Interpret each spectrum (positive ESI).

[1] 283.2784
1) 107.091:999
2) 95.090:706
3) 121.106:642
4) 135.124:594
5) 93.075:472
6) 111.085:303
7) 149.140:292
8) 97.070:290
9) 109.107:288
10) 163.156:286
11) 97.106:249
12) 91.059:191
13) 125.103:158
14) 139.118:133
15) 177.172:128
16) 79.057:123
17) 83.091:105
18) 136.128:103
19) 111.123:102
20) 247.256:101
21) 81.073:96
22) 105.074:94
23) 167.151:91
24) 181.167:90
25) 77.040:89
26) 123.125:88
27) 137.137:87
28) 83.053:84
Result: Losses from the precursor: 2 H2O to 247.256. Observed at 525 s.

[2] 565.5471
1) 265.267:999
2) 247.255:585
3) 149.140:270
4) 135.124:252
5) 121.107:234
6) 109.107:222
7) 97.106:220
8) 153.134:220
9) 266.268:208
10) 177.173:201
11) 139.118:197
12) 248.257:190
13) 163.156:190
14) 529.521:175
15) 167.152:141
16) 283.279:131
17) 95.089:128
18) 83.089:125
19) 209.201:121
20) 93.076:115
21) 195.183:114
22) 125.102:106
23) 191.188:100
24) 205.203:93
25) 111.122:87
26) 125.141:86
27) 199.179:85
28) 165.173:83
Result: Small ions: 163.156 C6H19N4O+, 149.140 C5H17N4O+. Observed at 526 s.

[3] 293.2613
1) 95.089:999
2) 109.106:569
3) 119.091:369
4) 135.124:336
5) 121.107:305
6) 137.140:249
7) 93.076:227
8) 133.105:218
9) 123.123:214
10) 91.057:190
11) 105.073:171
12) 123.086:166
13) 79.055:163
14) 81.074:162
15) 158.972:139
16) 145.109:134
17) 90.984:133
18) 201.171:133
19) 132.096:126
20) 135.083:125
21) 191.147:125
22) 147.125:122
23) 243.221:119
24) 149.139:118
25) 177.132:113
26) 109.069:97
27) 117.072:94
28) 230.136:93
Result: Small ions: 79.055 C6H7+. Observed at 533 s.

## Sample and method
Organism or sample type: Homo sapiens
MS platform: maXis
Preparation in this study: Breast milk extracted with different solvents; C18 reversed-phase UHPLC, Bruker maXis Impact, positive mode LC-MS/MS.
Study design: Human breast milk was extracted with different solvents to compare extraction efficiency for untargeted metabolomics. Runs include blanks, dilution tests and solvent screen samples.
Method: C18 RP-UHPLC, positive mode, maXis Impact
Material: breast milk
Project: Breast Milk metabolomics - Solvent Screen
Repository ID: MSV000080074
